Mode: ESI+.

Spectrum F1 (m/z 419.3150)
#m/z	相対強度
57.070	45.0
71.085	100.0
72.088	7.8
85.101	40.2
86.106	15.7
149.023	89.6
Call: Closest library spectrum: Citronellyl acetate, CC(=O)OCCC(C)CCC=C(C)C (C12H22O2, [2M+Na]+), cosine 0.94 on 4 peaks; too weak to name it. Tentative formulas, best first: C26H43O4+ (72% of fragment height). Top candidate: [M+H]+ of C26H42O4. Low-mass fragments fit 85.101 C6H13+, 71.085 C5H11+, 57.070 C4H9+. Observed at 6194 s.

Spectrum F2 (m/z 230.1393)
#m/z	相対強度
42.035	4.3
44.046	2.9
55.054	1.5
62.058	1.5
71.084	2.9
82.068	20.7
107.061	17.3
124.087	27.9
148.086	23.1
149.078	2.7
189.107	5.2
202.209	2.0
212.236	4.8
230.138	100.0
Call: Ion formula C12H16N5+; adduct and structure open. Likely class: Diazines. A better scan would help confirm this. Observed at 6210 s.

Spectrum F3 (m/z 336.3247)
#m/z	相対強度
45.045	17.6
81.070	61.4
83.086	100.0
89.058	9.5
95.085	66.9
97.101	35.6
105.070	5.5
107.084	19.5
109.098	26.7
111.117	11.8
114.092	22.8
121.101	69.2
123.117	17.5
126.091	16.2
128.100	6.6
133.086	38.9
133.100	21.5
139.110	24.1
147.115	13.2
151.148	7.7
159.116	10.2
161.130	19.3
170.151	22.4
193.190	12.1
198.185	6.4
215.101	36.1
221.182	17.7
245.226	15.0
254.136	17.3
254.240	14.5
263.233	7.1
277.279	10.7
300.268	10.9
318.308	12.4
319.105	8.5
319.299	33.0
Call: Tentatively the lipid FA 22:2 amide (C22H41NO, [M+H]+). Observed at 6213 s.

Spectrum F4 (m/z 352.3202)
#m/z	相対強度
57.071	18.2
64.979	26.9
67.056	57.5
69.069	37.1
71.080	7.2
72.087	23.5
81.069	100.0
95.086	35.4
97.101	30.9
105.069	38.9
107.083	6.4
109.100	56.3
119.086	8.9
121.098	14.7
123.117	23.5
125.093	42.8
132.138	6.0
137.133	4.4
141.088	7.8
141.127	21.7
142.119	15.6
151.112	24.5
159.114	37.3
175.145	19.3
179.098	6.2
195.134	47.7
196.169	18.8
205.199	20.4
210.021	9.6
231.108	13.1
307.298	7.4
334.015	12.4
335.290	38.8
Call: Ion formula C22H42NO2+; adduct and structure open. Observed at 6217 s.

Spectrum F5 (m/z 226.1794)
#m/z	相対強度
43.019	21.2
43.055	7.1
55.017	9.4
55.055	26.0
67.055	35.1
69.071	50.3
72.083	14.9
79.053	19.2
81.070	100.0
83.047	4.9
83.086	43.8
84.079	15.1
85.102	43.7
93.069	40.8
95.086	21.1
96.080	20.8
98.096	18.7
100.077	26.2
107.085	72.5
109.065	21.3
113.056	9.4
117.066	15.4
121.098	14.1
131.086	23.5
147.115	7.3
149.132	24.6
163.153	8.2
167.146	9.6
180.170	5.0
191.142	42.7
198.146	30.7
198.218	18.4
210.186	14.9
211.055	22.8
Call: Ion formula C13H24NO2+; adduct and structure open. A better scan would help confirm this. Observed at 6222 s.

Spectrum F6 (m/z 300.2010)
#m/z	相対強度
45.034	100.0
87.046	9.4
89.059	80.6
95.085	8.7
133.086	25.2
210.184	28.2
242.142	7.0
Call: [M+NH4]+ of C12H26O7, probably Hexaethylene glycol, OCCOCCOCCOCCOCCOCCO. Observed at 6234 s.
Chance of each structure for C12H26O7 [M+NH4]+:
  Hexaethylene glycol, OCCOCCOCCOCCOCCOCCO 89%
  something else 11%

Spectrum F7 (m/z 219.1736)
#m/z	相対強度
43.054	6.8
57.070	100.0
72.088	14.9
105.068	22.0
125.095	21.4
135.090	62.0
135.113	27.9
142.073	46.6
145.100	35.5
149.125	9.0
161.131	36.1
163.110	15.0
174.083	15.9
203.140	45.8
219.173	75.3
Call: Ion formula C15H23O+; adduct and structure open. A better scan would help confirm this. Much of the strong signal is not assigned to this ion. Observed at 6243 s.

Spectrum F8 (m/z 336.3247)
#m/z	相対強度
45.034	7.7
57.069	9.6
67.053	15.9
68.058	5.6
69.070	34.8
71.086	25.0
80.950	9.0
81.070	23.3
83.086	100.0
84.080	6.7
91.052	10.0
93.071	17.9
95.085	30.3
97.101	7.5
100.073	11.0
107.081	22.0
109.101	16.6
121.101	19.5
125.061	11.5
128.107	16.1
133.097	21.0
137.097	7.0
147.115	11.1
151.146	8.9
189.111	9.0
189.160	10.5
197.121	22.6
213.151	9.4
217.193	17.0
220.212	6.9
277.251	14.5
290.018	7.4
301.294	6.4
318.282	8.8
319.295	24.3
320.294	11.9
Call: Tentatively the lipid FA 22:2 amide (C22H41NO, [M+H]+). Observed at 6247 s.

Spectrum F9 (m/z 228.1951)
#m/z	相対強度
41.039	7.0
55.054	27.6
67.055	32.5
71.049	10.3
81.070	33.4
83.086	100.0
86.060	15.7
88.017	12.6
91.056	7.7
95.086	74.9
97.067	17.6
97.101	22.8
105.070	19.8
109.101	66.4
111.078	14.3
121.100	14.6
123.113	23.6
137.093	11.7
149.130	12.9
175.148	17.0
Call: Likely formula C13H25NO2 ([M+H]+, ion C13H26NO2+). Likely class: Fatty Acyls. Observed at 6253 s.

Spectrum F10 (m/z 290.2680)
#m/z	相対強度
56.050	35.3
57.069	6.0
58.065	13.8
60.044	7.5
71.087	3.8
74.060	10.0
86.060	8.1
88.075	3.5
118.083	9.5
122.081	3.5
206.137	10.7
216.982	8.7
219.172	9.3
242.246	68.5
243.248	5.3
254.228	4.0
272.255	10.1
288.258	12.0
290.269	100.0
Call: [M+H]+ of C16H35NO3; a weak lead is N,N-bis(2-hydroxyethyl)dodecan-1-amine oxide, CCCCCCCCCCCC[N+]([O-])(CCO)CCO or something close to it. Likely class: Organonitrogen compounds. Observed at 6256 s.
Chance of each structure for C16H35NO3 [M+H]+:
  N,N-bis(2-hydroxyethyl)dodecan-1-amine oxide, CCCCCCCCCCCC[N+]([O-])(CCO)CCO 30%
  something else 70%

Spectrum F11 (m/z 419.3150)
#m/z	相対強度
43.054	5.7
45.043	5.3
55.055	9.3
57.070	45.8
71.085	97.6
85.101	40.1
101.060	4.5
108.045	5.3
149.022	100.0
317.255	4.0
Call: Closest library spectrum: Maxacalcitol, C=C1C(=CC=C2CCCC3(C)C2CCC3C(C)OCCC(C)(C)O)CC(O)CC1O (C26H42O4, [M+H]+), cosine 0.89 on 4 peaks; too weak to name it. Low-mass fragments fit 85.101 C6H13+, 71.085 C5H11+, 57.070 C4H9+. Observed at 6260 s.

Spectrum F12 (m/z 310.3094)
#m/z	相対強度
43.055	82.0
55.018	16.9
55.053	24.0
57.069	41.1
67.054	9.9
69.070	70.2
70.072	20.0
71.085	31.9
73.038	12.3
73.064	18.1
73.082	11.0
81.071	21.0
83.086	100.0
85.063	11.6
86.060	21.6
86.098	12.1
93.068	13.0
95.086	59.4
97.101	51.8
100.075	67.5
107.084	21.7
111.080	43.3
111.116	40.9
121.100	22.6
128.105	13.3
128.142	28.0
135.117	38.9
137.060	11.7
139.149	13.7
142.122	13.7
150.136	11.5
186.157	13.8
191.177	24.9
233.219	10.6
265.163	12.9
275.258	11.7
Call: Tentatively the lipid FA 20:1 amide (C20H39NO, [M+H]+). Observed at 6263 s.

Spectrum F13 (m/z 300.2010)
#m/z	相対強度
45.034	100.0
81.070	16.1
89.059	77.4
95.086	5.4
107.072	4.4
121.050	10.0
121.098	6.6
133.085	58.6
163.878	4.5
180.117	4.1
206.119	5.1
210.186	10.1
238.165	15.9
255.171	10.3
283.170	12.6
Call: [M+NH4]+ of C12H26O7, probably Hexaethylene glycol, OCCOCCOCCOCCOCCOCCO. Observed at 6277 s.
Chance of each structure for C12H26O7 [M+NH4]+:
  Hexaethylene glycol, OCCOCCOCCOCCOCCOCCO 87%
  something else 13%

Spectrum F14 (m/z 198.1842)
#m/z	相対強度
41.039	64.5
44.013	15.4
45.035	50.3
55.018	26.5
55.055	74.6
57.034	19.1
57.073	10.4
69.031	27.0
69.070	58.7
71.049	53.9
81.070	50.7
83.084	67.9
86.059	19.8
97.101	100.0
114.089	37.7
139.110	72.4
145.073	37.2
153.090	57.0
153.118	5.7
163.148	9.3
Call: Likely formula C12H23NO ([M+H]+, ion C12H24NO+). Observed at 6281 s.

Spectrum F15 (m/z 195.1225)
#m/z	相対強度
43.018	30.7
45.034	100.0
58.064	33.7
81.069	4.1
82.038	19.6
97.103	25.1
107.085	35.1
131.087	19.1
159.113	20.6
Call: Best ion formula, uncertain: C8H19O5+. Observed at 6281 s.

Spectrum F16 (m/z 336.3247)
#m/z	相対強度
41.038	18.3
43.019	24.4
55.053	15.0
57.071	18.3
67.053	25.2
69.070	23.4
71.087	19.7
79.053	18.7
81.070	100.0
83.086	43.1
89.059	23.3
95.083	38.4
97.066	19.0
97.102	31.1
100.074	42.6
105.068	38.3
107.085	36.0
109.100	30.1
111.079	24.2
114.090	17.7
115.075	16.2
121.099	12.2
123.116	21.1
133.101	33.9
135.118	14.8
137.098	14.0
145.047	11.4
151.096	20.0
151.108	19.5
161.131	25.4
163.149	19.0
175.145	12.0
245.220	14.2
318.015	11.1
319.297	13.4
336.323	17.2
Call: Tentatively the lipid FA 22:2 amide (C22H41NO, [M+H]+). A better scan would help confirm this. Observed at 6282 s.

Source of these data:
Source: Homo sapiens
Mass spectrometer: 6545 Q-TOF LC/MS
Dose: 5 uL injection
Data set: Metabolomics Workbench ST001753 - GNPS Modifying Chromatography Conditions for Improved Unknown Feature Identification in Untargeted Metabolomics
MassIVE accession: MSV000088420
